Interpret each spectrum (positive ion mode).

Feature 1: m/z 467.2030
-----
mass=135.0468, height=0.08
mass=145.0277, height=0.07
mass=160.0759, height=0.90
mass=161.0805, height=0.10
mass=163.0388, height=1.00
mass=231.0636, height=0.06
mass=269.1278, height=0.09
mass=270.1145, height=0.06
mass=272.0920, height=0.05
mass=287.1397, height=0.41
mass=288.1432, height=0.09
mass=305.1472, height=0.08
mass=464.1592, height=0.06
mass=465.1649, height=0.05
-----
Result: C22H31N2O9+; most likely C22H30N2O9 as [M+H]+. No structure assigned. (p = 0.79). Elutes at 2.9 min.
Possible structures for C22H30N2O9 [M+H]+ (probability): O=C(CCCCC(=O)OC1OC(CO)C(O)C(O)C1O)NCCc1c[nH]c2ccc(O)cc12 (in silico), p=14% | O=C(O)CCCCC(=O)NCCc1c[nH]c2ccc(OC3OC(CO)C(O)C(O)C3O)cc12 (in silico), p=4% | other, p=82%
Assigned peaks: 145.0277 = C9H5O2+ | 160.0759 = C10H10NO+ | 272.0920 = C15H14NO4+ | 287.1397 = C16H19N2O3+

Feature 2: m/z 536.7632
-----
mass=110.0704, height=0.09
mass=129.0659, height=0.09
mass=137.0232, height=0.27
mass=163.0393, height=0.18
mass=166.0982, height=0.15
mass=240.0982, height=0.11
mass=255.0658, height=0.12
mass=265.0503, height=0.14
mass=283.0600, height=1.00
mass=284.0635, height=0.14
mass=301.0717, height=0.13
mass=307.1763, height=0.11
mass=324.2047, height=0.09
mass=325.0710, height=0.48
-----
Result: By mass alone: 166.0982 C8H12N3O+, 137.0232 C7H5O3+, 129.0659 C5H9N2O2+. Elutes at 3.0 min.

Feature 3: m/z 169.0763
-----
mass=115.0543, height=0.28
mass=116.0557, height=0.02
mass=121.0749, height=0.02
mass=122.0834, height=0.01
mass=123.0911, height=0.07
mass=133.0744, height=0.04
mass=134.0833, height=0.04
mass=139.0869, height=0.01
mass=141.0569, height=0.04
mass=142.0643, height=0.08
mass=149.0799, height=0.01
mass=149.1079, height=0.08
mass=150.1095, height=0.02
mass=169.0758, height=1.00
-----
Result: C11H9N2+; most likely C11H8N2 as [M+H]+. No structure assigned. A better scan would help confirm this. (p = 0.83). Elutes at 3.0 min.
Possible structures for C11H8N2 [M+H]+ (probability): Norharman, c1ccc2c(c1)[nH]c1cnccc12, p=19% | Carboline, c1ccc2c(c1)[nH]c1ncccc12, p=9% | 3H-pyrrolo[2,3-c]isoquinoline, c1ccc2c(c1)cnc1[nH]ccc12, p=3% | other, p=69%
Assigned peaks: 115.0543 = C9H7+ loss of C2H2N2 | 141.0569 = C10H7N+• | 169.0758 = C11H9N2+ precursor

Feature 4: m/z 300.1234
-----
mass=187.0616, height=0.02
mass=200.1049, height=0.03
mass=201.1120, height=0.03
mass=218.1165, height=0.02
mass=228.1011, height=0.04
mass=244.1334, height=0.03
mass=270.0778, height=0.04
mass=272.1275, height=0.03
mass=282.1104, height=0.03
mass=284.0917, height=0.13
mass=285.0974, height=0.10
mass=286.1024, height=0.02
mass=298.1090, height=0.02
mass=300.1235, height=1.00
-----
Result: Tentative composition C17H18NO4+. A better scan would help confirm this. Elutes at 3.0 min.

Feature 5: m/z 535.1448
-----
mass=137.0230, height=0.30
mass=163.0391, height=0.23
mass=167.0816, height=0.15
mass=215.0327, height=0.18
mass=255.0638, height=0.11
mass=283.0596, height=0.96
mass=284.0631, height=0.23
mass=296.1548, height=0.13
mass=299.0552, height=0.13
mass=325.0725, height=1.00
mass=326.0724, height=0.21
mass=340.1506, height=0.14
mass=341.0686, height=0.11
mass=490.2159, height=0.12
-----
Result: Tentative composition C25H27O13+. Elutes at 3.1 min.

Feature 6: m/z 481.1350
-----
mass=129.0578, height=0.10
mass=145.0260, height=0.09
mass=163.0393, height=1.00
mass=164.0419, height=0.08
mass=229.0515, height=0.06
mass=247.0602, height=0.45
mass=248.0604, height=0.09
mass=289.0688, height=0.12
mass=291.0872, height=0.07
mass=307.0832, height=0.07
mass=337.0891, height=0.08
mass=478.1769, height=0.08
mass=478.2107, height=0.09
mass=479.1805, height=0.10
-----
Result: C22H25O12+; most likely C22H24O12 as [M+H]+. No structure assigned. A better scan would help confirm this. (p = 0.72). Elutes at 3.1 min.
Assigned peaks: 247.0602 = C13H11O5+ | 291.0872 = C15H15O6+

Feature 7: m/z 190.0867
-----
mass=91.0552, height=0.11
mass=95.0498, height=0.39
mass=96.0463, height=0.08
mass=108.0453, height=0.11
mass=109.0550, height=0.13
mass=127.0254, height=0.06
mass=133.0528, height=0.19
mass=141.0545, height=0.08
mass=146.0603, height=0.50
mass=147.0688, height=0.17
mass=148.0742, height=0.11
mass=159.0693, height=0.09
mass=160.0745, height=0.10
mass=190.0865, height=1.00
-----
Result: C11H12NO2+; most likely C11H11NO2 as [M+H]+. No structure assigned. A better scan would help confirm this. (p = 0.82). Elutes at 3.1 min.
Assigned peaks: 91.0552 = C7H7+ loss of C4H5NO2 | 95.0498 = C6H7O+ loss of C5H5NO | 108.0453 = C6H6NO+ loss of C5H6O | 133.0528 = C8H7NO+• | 146.0603 = C9H8NO+ loss of C2H4O | 147.0688 = C9H9NO+• | 190.0865 = C11H12NO2+ precursor

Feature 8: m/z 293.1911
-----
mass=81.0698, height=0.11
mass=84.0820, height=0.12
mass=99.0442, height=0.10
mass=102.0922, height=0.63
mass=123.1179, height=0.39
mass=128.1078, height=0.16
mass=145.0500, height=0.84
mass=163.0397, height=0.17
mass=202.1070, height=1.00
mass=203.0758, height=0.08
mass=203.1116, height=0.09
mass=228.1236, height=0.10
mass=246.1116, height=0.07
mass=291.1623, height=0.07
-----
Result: By mass alone: 81.0698 C6H9+. Elutes at 3.2 min.

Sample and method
Source given for the study: food metagenome
MS platform: maXis
Preparation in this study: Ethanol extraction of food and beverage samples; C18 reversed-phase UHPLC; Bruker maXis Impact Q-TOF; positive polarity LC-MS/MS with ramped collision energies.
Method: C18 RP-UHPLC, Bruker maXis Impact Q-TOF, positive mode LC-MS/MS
Material: food and beverage
Extract: ethanol
Study: Global Foodomics dataset 3500
